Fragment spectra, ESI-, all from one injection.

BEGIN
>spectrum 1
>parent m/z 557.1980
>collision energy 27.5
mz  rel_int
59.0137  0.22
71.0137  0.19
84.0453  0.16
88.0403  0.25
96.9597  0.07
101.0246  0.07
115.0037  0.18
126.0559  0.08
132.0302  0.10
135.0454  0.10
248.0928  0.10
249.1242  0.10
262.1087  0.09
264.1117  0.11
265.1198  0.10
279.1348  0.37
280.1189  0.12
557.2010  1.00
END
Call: Low-mass fragments fit 126.0559 C6H8NO2-, 115.0037 C4H3O4-, 101.0246 C4H5O3-, 88.0403 C3H6NO2-, 84.0453 C4H6NO-, 71.0137 C3H3O2-, 59.0137 C2H3O2-. Tentative formulas, best first: C24H33N2O13- (96% of fragment height). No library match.

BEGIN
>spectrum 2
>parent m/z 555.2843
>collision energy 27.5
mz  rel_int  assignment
71.0137  0.04  C3H3O2-
78.9857  0.04  CH3O2S-
79.9572  0.03
80.9651  0.40  HO3S-
94.9807  0.12  CH3O3S-
106.9806  0.03  C2H3O3S-
122.9757  0.04  C2H3O4S-
125.0242  0.04  C6H5O3-
134.9756  0.03  C3H3O4S-
148.9913  0.07  C4H5O4S-
152.9859  0.09  C3H5O5S-
164.9862  0.16  C4H5O5S-
206.9964  0.04  C6H7O6S-
225.0074  0.29  C6H9O7S-
243.0178  0.03  C6H11O8S-
255.2328  0.03  C16H31O2-
299.0439  0.04  C9H15O9S-
555.2844  1.00  C25H47O11S- precursor
END
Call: Tentatively the lipid SQMG 16:0 (C25H48O11S, [M-H]-). Estimated probability 0.62.

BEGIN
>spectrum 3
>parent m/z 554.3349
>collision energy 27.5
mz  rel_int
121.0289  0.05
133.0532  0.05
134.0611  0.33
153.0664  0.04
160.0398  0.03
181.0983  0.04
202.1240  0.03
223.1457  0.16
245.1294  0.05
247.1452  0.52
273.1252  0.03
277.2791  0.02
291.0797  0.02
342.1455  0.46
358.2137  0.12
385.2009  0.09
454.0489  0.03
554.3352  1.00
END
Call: No formula scored well. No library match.

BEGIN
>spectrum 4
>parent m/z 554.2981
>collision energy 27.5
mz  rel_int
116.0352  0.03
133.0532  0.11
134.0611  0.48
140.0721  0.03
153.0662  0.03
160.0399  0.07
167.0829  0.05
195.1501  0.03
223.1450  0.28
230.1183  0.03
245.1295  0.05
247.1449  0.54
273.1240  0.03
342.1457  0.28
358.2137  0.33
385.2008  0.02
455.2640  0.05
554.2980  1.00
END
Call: Low-mass fragments fit 167.0829 C8H11N2O2-, 116.0352 C4H6NO3-. Tentative formulas, best first: C29H40N5O6- (94% of fragment height). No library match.

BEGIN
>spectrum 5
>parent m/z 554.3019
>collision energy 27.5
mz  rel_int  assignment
242.0799  0.02
279.2329  1.00  C18H31O2-
504.3096  0.47
END
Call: Likely the lipid LPC 18:2 (C26H50NO7P, [M+Cl]-). Estimated probability 0.71.

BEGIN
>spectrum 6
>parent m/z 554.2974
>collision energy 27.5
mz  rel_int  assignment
59.0137  0.15  C2H3O2-
71.0138  0.18  C3H3O2-
73.0294  0.05  C3H5O2-
84.9661  0.03
85.0294  0.17  C4H5O2-
86.0246  0.06  C3H4NO2-
101.0242  0.23  C4H5O3-
113.0242  0.06  C5H5O3-
120.9962  0.04
144.1031  0.02  C7H14NO2-
231.7681  0.02
322.9597  0.03
357.9022  0.03
435.1683  0.03
554.2979  1.00  C28H44NO10- precursor
END
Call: Ion C28H44NO10-, likely [M-H]- of C28H45NO10; structure open. Estimated probability 0.76.

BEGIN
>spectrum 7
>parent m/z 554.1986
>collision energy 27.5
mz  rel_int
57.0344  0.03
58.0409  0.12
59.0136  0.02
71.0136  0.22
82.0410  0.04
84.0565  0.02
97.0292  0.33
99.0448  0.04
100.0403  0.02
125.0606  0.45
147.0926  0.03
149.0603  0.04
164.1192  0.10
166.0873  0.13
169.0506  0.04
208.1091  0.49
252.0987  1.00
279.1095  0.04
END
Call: Low-mass fragments fit 164.1192 C9H14N3-, 125.0606 C7H9O2-, 71.0136 C3H3O2-. No formula scored well. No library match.

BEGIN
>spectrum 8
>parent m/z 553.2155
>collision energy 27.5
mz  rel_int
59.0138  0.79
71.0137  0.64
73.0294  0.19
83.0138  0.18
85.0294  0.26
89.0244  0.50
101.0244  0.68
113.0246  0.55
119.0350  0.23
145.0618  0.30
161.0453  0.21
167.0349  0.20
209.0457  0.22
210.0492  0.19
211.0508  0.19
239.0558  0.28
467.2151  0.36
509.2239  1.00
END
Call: Mass differences fit C3H2O3 to 467.2151. Low-mass fragments fit 145.0618 C5H9N2O3-, 113.0246 C5H5O3-, 101.0244 C4H5O3-, 89.0244 C3H5O3-, 85.0294 C4H5O2-, 83.0138 C4H3O2-, 73.0294 C3H5O2-, 71.0137 C3H3O2-, 59.0138 C2H3O2-. No formula scored well. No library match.

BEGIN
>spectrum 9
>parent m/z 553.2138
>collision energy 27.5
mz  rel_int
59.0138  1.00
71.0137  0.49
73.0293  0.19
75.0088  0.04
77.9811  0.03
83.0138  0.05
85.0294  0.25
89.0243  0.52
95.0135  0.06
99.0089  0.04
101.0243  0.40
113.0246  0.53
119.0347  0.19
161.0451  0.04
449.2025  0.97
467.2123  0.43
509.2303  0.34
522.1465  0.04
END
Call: Tentative formulas, best first: C36H29N2O4- (87% of fragment height). Top candidate: [M-H]- of C36H30N2O4. Assuming C36H29N2O4-: assigned ions: 467.2123 C33H27N2O-, 449.2025 C33H25N2-, 119.0347 C4H7O4-, 113.0246 C5H5O3-, 101.0243 C4H5O3-, 99.0089 C4H3O3-, 95.0135 C5H3O2-, 89.0243 C3H5O3-, 85.0294 C4H5O2-, 83.0138 C4H3O2-, 73.0293 C3H5O2-, 71.0137 C3H3O2-, 59.0138 C2H3O2-. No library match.

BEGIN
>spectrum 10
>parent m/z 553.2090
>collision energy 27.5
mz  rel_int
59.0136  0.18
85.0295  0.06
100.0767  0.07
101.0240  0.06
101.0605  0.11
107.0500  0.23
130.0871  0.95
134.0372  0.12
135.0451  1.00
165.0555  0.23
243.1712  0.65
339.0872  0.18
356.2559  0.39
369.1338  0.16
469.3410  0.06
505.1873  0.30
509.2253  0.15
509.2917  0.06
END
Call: Low-mass fragments fit 107.0500 C7H7O-, 100.0767 C5H10NO-, 85.0295 C4H5O2-, 59.0136 C2H3O2-. Tentative formulas, best first: C31H29N4O6- (81% of fragment height). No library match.

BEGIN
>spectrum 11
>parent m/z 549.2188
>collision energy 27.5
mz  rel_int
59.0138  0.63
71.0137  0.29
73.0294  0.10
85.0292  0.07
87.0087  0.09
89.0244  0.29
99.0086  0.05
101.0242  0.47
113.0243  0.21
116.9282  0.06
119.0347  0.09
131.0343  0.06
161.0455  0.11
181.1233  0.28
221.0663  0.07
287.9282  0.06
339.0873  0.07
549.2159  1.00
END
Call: Low-mass fragments fit 113.0243 C5H5O3-, 101.0242 C4H5O3-, 99.0086 C4H3O3-, 89.0244 C3H5O3-, 87.0087 C3H3O3-, 85.0292 C4H5O2-, 73.0294 C3H5O2-, 71.0137 C3H3O2-, 59.0138 C2H3O2-. No formula scored well. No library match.

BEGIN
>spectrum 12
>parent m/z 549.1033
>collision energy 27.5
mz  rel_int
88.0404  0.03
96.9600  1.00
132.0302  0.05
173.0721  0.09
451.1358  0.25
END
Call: Tentative formulas, best first: C20H25N2O14S- (100% of fragment height). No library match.

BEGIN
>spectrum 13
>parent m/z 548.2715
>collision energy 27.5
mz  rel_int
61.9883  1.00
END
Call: Tentative formulas, best first: C25H42NO12- (79% of fragment height). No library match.

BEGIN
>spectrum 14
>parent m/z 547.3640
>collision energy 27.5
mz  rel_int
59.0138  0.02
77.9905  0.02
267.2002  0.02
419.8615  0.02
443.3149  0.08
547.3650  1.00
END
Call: The ion is C32H51O7-.

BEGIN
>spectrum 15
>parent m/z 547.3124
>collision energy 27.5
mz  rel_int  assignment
59.0137  0.10  C2H3O2-
101.0242  0.03
251.2014  1.00  C16H27O2-
253.0929  0.09  C9H17O8-
487.2913  0.04
END
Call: Best ion formula, uncertain: C27H47O11-. Estimated probability 0.72.

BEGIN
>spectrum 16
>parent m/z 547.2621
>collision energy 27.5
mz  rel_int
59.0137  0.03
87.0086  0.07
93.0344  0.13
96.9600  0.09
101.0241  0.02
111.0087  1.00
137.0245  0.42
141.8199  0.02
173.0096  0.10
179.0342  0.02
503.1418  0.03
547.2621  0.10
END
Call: Tentative formulas, best first: C23H47O10S2- (68% of fragment height); C23H39N4O11- (64% of fragment height). Assuming C23H47O10S2-: assigned ions: 137.0245 C7H5O3-, 111.0087 C5H3O3-, 96.9600 HO4S-, 93.0344 C6H5O-, 87.0086 C3H3O3-. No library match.

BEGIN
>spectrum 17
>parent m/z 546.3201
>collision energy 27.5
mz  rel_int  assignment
78.9590  0.23  O3P-
83.0137  0.10  C4H3O2-
96.9693  0.05  H2O4P-
99.0814  0.04
152.9957  1.00  C3H6O5P-
171.0065  0.02
293.2119  0.07  C18H29O3-
451.2702  0.16
459.2521  0.21  C23H40O7P- (C4H9NO lost)
487.2458  0.09  C24H40O8P- (C3H9N lost)
END
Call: Best ion formula, uncertain: C27H49NO8P-. Estimated probability 0.64.
Structure candidates for C27H50NO8P [M-H]-, most likely first: 10% CCCCCC=CCC=CCCCCCCCCCC(=O)NCCOP(=O)(O)OCC(O)COC(C)=O; 5% CCCC=CCC=CCCCCCCCC(=O)NCCOP(=O)(O)OCC(O)COC(=O)CCCCC; 4% CCCC=CCC=CCCCCCCCC(=O)OCC(O)COP(=O)(O)OCCNC(=O)CCCCC; 81% not listed

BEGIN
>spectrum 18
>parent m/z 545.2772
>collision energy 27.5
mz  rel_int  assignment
59.0137  0.05  C2H3O2-
74.0245  0.02
96.0454  0.02
110.0610  0.06  C6H8NO-
116.0505  0.13  C8H6N-
124.0766  0.06  C7H10NO-
137.0478  0.03
157.0770  0.09  C10H9N2-
158.0972  0.05  C11H12N-
187.1243  0.03
203.0832  0.02
284.1165  0.05
356.1984  0.07  C20H26N3O3-
471.2406  0.08  C28H31N4O3- (C3H6O2 lost)
485.2560  1.00  C29H33N4O3- (C2H4O2 lost)
END
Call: Best ion formula, uncertain: C31H37N4O5-. Estimated probability 0.64.

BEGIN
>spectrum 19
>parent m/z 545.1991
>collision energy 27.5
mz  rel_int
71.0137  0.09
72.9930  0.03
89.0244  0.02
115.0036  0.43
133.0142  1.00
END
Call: Low-mass fragments fit 115.0036 C4H3O4-, 71.0137 C3H3O2-. No formula scored well. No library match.

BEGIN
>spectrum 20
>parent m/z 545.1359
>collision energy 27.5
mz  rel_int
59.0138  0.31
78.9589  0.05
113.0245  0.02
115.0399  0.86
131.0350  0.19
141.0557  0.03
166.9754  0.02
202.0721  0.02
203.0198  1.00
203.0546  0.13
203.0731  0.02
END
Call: Low-mass fragments fit 115.0399 C5H7O3-, 59.0138 C2H3O2-. No formula scored well. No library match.

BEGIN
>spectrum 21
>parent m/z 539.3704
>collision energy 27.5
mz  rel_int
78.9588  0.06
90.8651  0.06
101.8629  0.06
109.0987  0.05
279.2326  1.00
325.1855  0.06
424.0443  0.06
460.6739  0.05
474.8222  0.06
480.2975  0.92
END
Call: Mass differences fit C3H9N to 480.2975. Tentative formulas, best first: C29H51N2O7- (51% of fragment height). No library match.

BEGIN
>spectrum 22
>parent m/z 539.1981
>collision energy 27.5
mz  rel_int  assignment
59.0138  0.09  C2H3O2-
125.0972  0.23  C8H13O-
135.0447  0.21  C8H7O2-
138.0319  0.15  C7H6O3-•
139.0036  0.33
153.0559  0.15  C8H9O3-
153.0921  0.30  C9H13O2-
166.0269  0.09  C8H6O4-•
171.1025  0.33  C9H15O3-
179.0349  0.31  C9H7O4-
197.0816  0.12  C10H13O4-
215.0921  0.25  C10H15O5-
317.0658  0.10
331.0805  0.15
332.0907  0.32
347.1138  0.39
377.1249  0.50  C19H21O8-
539.1990  1.00  C22H35O15- precursor
END
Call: Best ion formula, uncertain: C22H35O15-. Estimated probability 0.60.

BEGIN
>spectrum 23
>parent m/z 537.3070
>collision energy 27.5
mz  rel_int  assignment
59.0138  0.50  C2H3O2-
91.0398  0.03  C3H7O3-
133.0291  0.05  C8H5O2-
134.0374  0.05  C8H6O2-•
148.0530  0.05
161.0248  0.04  C9H5O3-
175.0396  0.31  C10H7O3-
178.0269  0.04
386.2444  0.21
388.2241  0.26
389.2333  0.06  C23H33O5-
401.2708  0.10  C25H37O4-
403.2486  0.51  C24H35O5-
413.2320  0.06
427.2481  0.23
463.2708  0.05  C26H39O7- (C3H6O2 lost)
519.2949  0.28
537.3071  1.00  C29H45O9- precursor
END
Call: Best ion formula, uncertain: C29H45O9-. Estimated probability 0.61.

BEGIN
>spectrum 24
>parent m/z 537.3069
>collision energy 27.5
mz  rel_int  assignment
134.0372  0.50  C8H6O2-•
149.0606  0.28  C9H9O2-
178.0269  0.46  C9H6O4-•
193.0505  1.00  C10H9O4-
537.3068  0.46  C29H45O9- precursor
END
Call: Best ion formula, uncertain: C29H45O9-. Estimated probability 0.58.

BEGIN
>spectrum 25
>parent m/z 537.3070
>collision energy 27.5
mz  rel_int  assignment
59.0138  0.74  C2H3O2-
62.9399  0.09
64.0645  0.11
109.0662  0.10  C7H9O-
175.0395  0.48  C10H7O3-
178.0272  0.12  C9H6O4-•
189.9972  0.10
386.2468  0.26  C24H34O4-•
388.2261  0.24  C23H32O5-•
403.2491  0.96  C24H35O5-
403.3009  0.15
427.2485  0.21  C26H35O5-
519.2950  0.23
537.3092  1.00  C29H45O9- precursor
END
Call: Best ion formula, uncertain: C29H45O9-. Estimated probability 0.61.

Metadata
Study organism: Selaginella moellendorffii
Instrument: Q Exactive
Data set: Reference metabolome of Selaginella moellendorffii, several tissues, redundant spectra removed
